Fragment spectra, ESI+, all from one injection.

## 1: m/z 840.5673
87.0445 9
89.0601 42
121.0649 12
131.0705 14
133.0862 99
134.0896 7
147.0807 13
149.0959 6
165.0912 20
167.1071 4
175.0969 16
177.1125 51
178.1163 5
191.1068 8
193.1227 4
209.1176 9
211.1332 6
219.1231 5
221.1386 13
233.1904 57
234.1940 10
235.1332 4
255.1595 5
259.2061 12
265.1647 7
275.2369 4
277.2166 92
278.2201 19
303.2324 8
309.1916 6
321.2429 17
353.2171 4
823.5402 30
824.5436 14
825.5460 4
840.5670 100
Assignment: [M+NH4]+ of C42H78O15; a weak lead is Triton X-100.14, CC(C)(C)CC(C)(C)c1ccc(OCCOCCOCCOCCOCCOCCOCCOCCOCCOCCOCCOCCOCCOCCO)cc1 or something close to it. Elutes at 6.7 min.
Peak formulas, by exact mass: m/z 840.5670 C42H82NO15+ precursor; m/z 823.5402 C42H79O15+ (loss of NH3); m/z 353.2171 C16H33O8+; m/z 321.2429 C20H33O3+; m/z 309.1916 C14H29O7+; m/z 303.2324 C20H31O2+; m/z 277.2166 C18H29O2+; m/z 275.2369 C19H31O+; m/z 265.1647 C12H25O6+; m/z 259.2061 C18H27O+; m/z 255.1595 C14H23O4+; m/z 235.1332 C14H19O3+; m/z 233.1904 C16H25O+; m/z 219.1231 C10H19O5+; m/z 211.1332 C12H19O3+; m/z 209.1176 C12H17O3+; m/z 193.1227 C12H17O2+; m/z 191.1068 C12H15O2+; m/z 167.1071 C10H15O2+; m/z 149.0959 C10H13O+; m/z 121.0649 C8H9O+; m/z 89.0601 C4H9O2+; m/z 87.0445 C4H7O2+
Ranked candidates for C42H78O15 [M+NH4]+: Triton X-100.14, CC(C)(C)CC(C)(C)c1ccc(OCCOCCOCCOCCOCCOCCOCCOCCOCCOCCOCCOCCOCCOCCO)cc1: 0.20; CCCCCCCCc1ccc(OCCOCCOCCOCCOCCOCCOCCOCCOCCOCCOCCOCCOCCOCCO)cc1: 0.11; not listed: 0.69

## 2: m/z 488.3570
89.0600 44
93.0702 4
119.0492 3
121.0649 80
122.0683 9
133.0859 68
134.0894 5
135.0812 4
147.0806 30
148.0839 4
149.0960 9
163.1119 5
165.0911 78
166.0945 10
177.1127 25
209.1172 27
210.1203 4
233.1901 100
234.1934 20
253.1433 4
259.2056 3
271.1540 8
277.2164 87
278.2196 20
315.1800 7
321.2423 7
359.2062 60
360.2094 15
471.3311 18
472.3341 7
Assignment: [M+NH4]+ of C26H46O7; a weak lead is CC(C)(C)CC(C)(C)c1ccc(OCCOCCOCCOCCOCCOCCO)cc1 or something close to it. Class: Benzene and substituted derivatives. Elutes at 6.7 min.
Peak formulas, by exact mass: m/z 471.3311 C26H47O7+ (loss of NH3); m/z 359.2062 C18H31O7+; m/z 315.1800 C16H27O6+; m/z 271.1540 C14H23O5+; m/z 233.1901 C16H25O+; m/z 209.1172 C12H17O3+; m/z 163.1119 C11H15O+; m/z 149.0960 C10H13O+; m/z 135.0812 C9H11O+; m/z 121.0649 C8H9O+; m/z 93.0702 C7H9+
Ranked candidates for C26H46O7 [M+NH4]+: CC(C)(C)CC(C)(C)c1ccc(OCCOCCOCCOCCOCCOCCO)cc1: 0.40; not listed: 0.60

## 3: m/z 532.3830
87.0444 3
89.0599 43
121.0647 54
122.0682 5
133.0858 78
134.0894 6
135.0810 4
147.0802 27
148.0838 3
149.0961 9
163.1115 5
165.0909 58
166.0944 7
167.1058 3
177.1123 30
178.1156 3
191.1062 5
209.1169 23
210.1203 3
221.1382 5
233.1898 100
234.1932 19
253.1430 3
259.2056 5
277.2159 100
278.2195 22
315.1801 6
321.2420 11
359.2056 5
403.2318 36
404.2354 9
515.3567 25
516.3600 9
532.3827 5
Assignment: Likely CC(C)(C)CC(C)(C)c1ccc(OCCOCCOCCOCCOCCOCCOCCO)cc1 (C28H50O8, [M+NH4]+). Class: Benzene and substituted derivatives. Elutes at 6.7 min.
Peak formulas, by exact mass: m/z 532.3827 C28H54NO8+ precursor; m/z 515.3567 C28H51O8+ (loss of NH3); m/z 403.2318 C20H35O8+ (piece *c1ccc(OCCOCCOCCOCCOCCOCCOCCO)cc1); m/z 359.2056 C18H31O7+; m/z 315.1801 C16H27O6+; m/z 277.2159 C18H29O2+ (piece *CCOCCOc1ccc(C(C)(C)CC(C)(C)C)cc1); m/z 259.2056 C18H27O+; m/z 233.1898 C16H25O+ (piece *CCOc1ccc(C(C)(C)CC(C)(C)C)cc1); m/z 209.1169 C12H17O3+; m/z 191.1062 C12H15O2+; m/z 163.1115 C11H15O+; m/z 149.0961 C10H13O+; m/z 121.0647 C8H9O+
Ranked candidates for C28H50O8 [M+NH4]+: CC(C)(C)CC(C)(C)c1ccc(OCCOCCOCCOCCOCCOCCOCCO)cc1: 0.76; not listed: 0.24

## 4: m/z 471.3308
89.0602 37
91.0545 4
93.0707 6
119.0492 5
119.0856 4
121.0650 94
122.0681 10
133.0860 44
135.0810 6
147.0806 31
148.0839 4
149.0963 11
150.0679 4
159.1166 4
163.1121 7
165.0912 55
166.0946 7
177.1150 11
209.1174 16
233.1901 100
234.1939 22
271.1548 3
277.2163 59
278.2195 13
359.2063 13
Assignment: Tentatively CC(C)(C)CC(C)(C)c1ccc(OCCOCCOCCOCCOCCOCCO)cc1 (C26H46O7, [M+H]+). Elutes at 6.8 min.
Peak formulas, by exact mass: m/z 359.2063 C18H31O7+; m/z 277.2163 C18H29O2+; m/z 233.1901 C16H25O+; m/z 209.1174 C12H17O3+; m/z 163.1121 C11H15O+; m/z 149.0963 C10H13O+; m/z 135.0810 C9H11O+; m/z 121.0650 C8H9O+; m/z 119.0856 C9H11+; m/z 119.0492 C8H7O+; m/z 93.0707 C7H9+
Ranked candidates for C26H46O7 [M+H]+: CC(C)(C)CC(C)(C)c1ccc(OCCOCCOCCOCCOCCOCCO)cc1: 0.65; not listed: 0.35

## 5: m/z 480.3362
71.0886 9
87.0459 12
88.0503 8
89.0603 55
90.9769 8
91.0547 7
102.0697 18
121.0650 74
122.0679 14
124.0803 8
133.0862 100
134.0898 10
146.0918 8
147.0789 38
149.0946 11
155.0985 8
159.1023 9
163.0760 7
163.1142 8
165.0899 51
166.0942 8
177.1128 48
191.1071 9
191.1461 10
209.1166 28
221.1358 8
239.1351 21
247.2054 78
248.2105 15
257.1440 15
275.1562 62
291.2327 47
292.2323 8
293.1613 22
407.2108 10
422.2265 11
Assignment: By mass alone: 146.0918 C5H12N3O2+, 91.0547 C7H7+, 89.0603 C4H9O2+. Elutes at 6.9 min.

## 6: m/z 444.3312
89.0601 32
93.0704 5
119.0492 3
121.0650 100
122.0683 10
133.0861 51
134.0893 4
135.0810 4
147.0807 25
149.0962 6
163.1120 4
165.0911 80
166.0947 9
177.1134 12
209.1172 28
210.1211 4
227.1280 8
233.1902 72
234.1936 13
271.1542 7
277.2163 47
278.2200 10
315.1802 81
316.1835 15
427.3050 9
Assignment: Tentatively CC(C)(C)CC(C)(C)c1ccc(OCCOCCOCCOCCOCCO)cc1 (C24H42O6, [M+NH4]+). Class: Benzene and substituted derivatives. Elutes at 6.7 min.
Peak formulas, by exact mass: m/z 427.3050 C24H43O6+ (loss of NH3); m/z 315.1802 C16H27O6+; m/z 271.1542 C14H23O5+; m/z 233.1902 C16H25O+; m/z 227.1280 C12H19O4+; m/z 209.1172 C12H17O3+; m/z 149.0962 C10H13O+; m/z 121.0650 C8H9O+; m/z 93.0704 C7H9+
Ranked candidates for C24H42O6 [M+NH4]+: CC(C)(C)CC(C)(C)c1ccc(OCCOCCOCCOCCOCCO)cc1: 0.69; CCCCCC(C)(C)c1ccc(OCCOCCOCCOCCOCCO)cc1: 0.04; not listed: 0.27

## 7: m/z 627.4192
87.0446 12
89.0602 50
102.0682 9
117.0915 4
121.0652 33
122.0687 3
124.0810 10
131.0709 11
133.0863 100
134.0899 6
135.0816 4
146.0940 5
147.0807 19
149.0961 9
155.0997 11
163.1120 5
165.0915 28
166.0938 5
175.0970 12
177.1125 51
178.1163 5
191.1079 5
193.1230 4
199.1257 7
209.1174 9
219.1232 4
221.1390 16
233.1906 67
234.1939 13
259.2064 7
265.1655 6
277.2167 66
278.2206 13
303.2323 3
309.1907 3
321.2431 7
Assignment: By mass alone: 89.0602 C4H9O2+, 87.0446 C4H7O2+. Elutes at 6.6 min.

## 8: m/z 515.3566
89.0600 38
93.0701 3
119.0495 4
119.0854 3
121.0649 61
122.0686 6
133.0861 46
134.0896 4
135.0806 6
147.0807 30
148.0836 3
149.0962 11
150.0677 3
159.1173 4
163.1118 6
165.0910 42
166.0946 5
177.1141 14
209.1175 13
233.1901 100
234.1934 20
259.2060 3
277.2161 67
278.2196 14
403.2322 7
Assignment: Tentatively CC(C)(C)CC(C)(C)c1ccc(OCCOCCOCCOCCOCCOCCOCCO)cc1 (C28H50O8, [M+H]+). Class: Benzene and substituted derivatives. Elutes at 6.7 min.
Peak formulas, by exact mass: m/z 403.2322 C20H35O8+; m/z 277.2161 C18H29O2+; m/z 233.1901 C16H25O+; m/z 209.1175 C12H17O3+; m/z 163.1118 C11H15O+; m/z 149.0962 C10H13O+; m/z 135.0806 C9H11O+; m/z 121.0649 C8H9O+
Ranked candidates for C28H50O8 [M+H]+: CC(C)(C)CC(C)(C)c1ccc(OCCOCCOCCOCCOCCOCCOCCO)cc1: 0.65; CCCCCCCCc1ccc(OCCOCCOCCOCCOCCOCCOCCO)cc1: 0.03; not listed: 0.32

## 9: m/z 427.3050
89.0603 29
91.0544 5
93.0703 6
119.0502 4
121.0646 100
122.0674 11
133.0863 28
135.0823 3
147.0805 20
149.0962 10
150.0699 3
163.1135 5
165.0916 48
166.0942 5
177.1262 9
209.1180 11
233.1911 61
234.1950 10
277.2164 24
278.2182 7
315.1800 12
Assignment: Likely CC(C)(C)CC(C)(C)c1ccc(OCCOCCOCCOCCOCCO)cc1 (C24H42O6, [M+H]+). Elutes at 6.8 min.
Peak formulas, by exact mass: m/z 315.1800 C16H27O6+ (piece *c1ccc(OCCOCCOCCOCCOCCO)cc1); m/z 277.2164 C18H29O2+ (piece *CCOCCOc1ccc(C(C)(C)CC(C)(C)C)cc1); m/z 233.1911 C16H25O+ (piece *CCOc1ccc(C(C)(C)CC(C)(C)C)cc1); m/z 209.1180 C12H17O3+; m/z 163.1135 C11H15O+; m/z 149.0962 C10H13O+; m/z 121.0646 C8H9O+; m/z 119.0502 C8H7O+; m/z 93.0703 C7H9+; m/z 91.0544 C7H7+
Ranked candidates for C24H42O6 [M+H]+: CC(C)(C)CC(C)(C)c1ccc(OCCOCCOCCOCCOCCO)cc1: 0.72; CCCCCC(C)(C)c1ccc(OCCOCCOCCOCCOCCO)cc1: 0.03; not listed: 0.25

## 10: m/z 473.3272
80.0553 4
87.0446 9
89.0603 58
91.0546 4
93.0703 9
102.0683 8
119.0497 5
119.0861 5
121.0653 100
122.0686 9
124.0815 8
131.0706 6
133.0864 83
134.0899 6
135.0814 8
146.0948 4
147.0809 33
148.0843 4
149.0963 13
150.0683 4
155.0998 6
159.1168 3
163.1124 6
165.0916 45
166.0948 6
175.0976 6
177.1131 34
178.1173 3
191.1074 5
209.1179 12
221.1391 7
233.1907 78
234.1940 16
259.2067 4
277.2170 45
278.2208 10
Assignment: By mass alone: 93.0703 C7H9+, 89.0603 C4H9O2+, 87.0446 C4H7O2+. Elutes at 6.6 min.

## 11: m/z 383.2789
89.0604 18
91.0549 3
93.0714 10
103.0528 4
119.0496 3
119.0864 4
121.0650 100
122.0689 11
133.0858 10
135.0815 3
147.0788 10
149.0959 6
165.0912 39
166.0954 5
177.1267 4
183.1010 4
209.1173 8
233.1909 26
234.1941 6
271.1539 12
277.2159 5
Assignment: Tentatively Triton X-45(n=4), CC(C)(C)CC(C)(C)c1ccc(OCCOCCOCCOCCO)cc1 (C22H38O5, [M+H]+). Elutes at 6.8 min.
Peak formulas, by exact mass: m/z 277.2159 C18H29O2+; m/z 271.1539 C14H23O5+; m/z 233.1909 C16H25O+; m/z 209.1173 C12H17O3+; m/z 149.0959 C10H13O+; m/z 121.0650 C8H9O+; m/z 93.0714 C7H9+
Ranked candidates for C22H38O5 [M+H]+: Triton X-45(n=4), CC(C)(C)CC(C)(C)c1ccc(OCCOCCOCCOCCO)cc1: 0.69; not listed: 0.31

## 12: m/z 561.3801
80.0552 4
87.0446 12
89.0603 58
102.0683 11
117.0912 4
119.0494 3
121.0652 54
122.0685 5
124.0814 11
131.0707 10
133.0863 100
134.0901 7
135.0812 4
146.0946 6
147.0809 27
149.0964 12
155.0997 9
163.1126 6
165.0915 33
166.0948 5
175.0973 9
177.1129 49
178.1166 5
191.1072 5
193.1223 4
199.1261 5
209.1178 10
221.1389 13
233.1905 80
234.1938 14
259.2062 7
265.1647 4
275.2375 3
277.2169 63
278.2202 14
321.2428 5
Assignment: C33H53O7+; most likely C33H52O7 as [M+H]+. No structure assigned. Elutes at 6.6 min.
Peak formulas, by exact mass: m/z 321.2428 C20H33O3+; m/z 277.2169 C18H29O2+; m/z 265.1647 C12H25O6+; m/z 259.2062 C18H27O+; m/z 233.1905 C16H25O+; m/z 209.1178 C12H17O3+; m/z 191.1072 C12H15O2+; m/z 163.1126 C11H15O+; m/z 149.0964 C10H13O+; m/z 135.0812 C9H11O+; m/z 121.0652 C8H9O+; m/z 87.0446 C4H7O2+

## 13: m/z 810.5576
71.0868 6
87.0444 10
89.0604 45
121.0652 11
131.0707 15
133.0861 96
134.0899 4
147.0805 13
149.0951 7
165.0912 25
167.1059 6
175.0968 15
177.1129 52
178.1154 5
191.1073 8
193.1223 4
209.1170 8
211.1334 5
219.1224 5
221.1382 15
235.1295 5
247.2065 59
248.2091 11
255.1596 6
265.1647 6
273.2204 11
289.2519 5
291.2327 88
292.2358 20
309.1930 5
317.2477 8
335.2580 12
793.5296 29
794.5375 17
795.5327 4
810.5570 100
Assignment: [M+NH4]+ of C41H76O14; a weak lead is CCCCCCCCCc1ccc(OCCOCCOCCOCCOCCOCCOCCOCCOCCOCCOCCOCCOCCO)cc1 or something close to it. Class: Phenol ethers. Elutes at 7.0 min.
Peak formulas, by exact mass: m/z 810.5570 C41H80NO14+ precursor; m/z 793.5296 C41H77O14+ (loss of NH3); m/z 335.2580 C21H35O3+; m/z 317.2477 C21H33O2+; m/z 309.1930 C14H29O7+; m/z 291.2327 C19H31O2+; m/z 289.2519 C20H33O+; m/z 273.2204 C19H29O+; m/z 265.1647 C12H25O6+; m/z 255.1596 C14H23O4+; m/z 247.2065 C17H27O+; m/z 219.1224 C10H19O5+; m/z 211.1334 C12H19O3+; m/z 209.1170 C12H17O3+; m/z 193.1223 C12H17O2+; m/z 191.1073 C12H15O2+; m/z 167.1059 C10H15O2+; m/z 149.0951 C10H13O+; m/z 121.0652 C8H9O+; m/z 89.0604 C4H9O2+; m/z 87.0444 C4H7O2+; m/z 71.0868 C5H11+
Ranked candidates for C41H76O14 [M+NH4]+: CCCCCCCCCc1ccc(OCCOCCOCCOCCOCCOCCOCCOCCOCCOCCOCCOCCOCCO)cc1: 0.38; CCC(C)CCC(CC)c1ccc(OCCOCCOCCOCCOCCOCCOCCOCCOCCOCCOCCOCCOCCO)cc1: 0.06; CCCCCCC(C)(C)c1ccc(OCCOCCOCCOCCOCCOCCOCCOCCOCCOCCOCCOCCOCCO)cc1: 0.05; CCCCCC(C)(CC)c1ccc(OCCOCCOCCOCCOCCOCCOCCOCCOCCOCCOCCOCCOCCO)cc1: 0.04; not listed: 0.47

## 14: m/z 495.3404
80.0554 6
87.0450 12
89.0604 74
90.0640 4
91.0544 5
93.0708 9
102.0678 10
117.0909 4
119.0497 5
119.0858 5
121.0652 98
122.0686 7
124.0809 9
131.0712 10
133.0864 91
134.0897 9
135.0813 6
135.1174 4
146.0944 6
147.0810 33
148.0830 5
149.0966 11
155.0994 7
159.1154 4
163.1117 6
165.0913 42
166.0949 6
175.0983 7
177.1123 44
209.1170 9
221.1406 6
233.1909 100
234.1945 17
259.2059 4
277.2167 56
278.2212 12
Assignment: By mass alone: 93.0708 C7H9+, 91.0544 C7H7+, 89.0604 C4H9O2+, 87.0450 C4H7O2+. Elutes at 6.7 min.

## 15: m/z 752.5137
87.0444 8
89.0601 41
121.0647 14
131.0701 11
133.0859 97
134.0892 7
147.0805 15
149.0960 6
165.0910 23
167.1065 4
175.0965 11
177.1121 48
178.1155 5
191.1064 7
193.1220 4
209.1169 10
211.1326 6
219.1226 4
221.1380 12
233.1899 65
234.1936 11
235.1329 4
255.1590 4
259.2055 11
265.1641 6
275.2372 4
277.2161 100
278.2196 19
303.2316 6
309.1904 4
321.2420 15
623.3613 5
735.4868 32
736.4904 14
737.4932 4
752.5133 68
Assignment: [M+NH4]+ of C38H70O13; a weak lead is CC(C)(C)CC(C)(C)c1ccc(OCCOCCOCCOCCOCCOCCOCCOCCOCCOCCOCCOCCO)cc1 or something close to it. Elutes at 6.7 min.
Peak formulas, by exact mass: m/z 752.5133 C38H74NO13+ precursor; m/z 735.4868 C38H71O13+ (loss of NH3); m/z 623.3613 C30H55O13+; m/z 321.2420 C20H33O3+; m/z 309.1904 C14H29O7+; m/z 303.2316 C20H31O2+; m/z 277.2161 C18H29O2+; m/z 275.2372 C19H31O+; m/z 265.1641 C12H25O6+; m/z 259.2055 C18H27O+; m/z 255.1590 C14H23O4+; m/z 235.1329 C14H19O3+; m/z 233.1899 C16H25O+; m/z 211.1326 C12H19O3+; m/z 209.1169 C12H17O3+; m/z 193.1220 C12H17O2+; m/z 191.1064 C12H15O2+; m/z 167.1065 C10H15O2+; m/z 149.0960 C10H13O+; m/z 121.0647 C8H9O+; m/z 89.0601 C4H9O2+; m/z 87.0444 C4H7O2+
Ranked candidates for C38H70O13 [M+NH4]+: CC(C)(C)CC(C)(C)c1ccc(OCCOCCOCCOCCOCCOCCOCCOCCOCCOCCOCCOCCO)cc1: 0.30; CCCCCCCCc1ccc(OCCOCCOCCOCCOCCOCCOCCOCCOCCOCCOCCOCCO)cc1: 0.12; not listed: 0.58

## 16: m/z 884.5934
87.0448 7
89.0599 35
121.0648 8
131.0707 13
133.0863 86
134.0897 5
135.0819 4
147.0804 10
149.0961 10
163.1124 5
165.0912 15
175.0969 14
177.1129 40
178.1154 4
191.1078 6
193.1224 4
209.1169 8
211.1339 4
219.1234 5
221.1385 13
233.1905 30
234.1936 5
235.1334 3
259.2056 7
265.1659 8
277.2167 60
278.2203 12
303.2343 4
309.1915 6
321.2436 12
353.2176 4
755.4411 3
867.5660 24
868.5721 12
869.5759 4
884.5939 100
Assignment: Ion formula probably C44H86NO16+. Elutes at 6.8 min.
Peak formulas, by exact mass: m/z 884.5939 C44H86NO16+ precursor; m/z 868.5721 C43H82NO16+ (loss of CH4); m/z 867.5660 C44H83O16+ (loss of NH3); m/z 353.2176 C16H33O8+; m/z 321.2436 C20H33O3+; m/z 309.1915 C14H29O7+; m/z 303.2343 C20H31O2+; m/z 277.2167 C18H29O2+; m/z 265.1659 C12H25O6+; m/z 259.2056 C18H27O+; m/z 235.1334 C14H19O3+; m/z 233.1905 C16H25O+; m/z 219.1234 C10H19O5+; m/z 211.1339 C12H19O3+; m/z 209.1169 C12H17O3+; m/z 193.1224 C12H17O2+; m/z 191.1078 C12H15O2+; m/z 163.1124 C11H15O+; m/z 149.0961 C10H13O+; m/z 135.0819 C9H11O+; m/z 121.0648 C8H9O+; m/z 89.0599 C4H9O2+; m/z 87.0448 C4H7O2+
Ranked candidates for C44H82O16 [M+NH4]+: CC(C)(C)CC(C)(C)c1ccc(OCCOCCOCCOCCOCCOCCOCCOCCOCCOCCOCCOCCOCCOCCOCCO)cc1: 0.26; CCCCCCCCc1ccc(OCCOCCOCCOCCOCCOCCOCCOCCOCCOCCOCCOCCOCCOCCOCCO)cc1: 0.12; not listed: 0.62

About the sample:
Acquired on: maXis
Sample: method: C18 RP-UHPLC, Bruker maXis Impact; run type: blank
Project: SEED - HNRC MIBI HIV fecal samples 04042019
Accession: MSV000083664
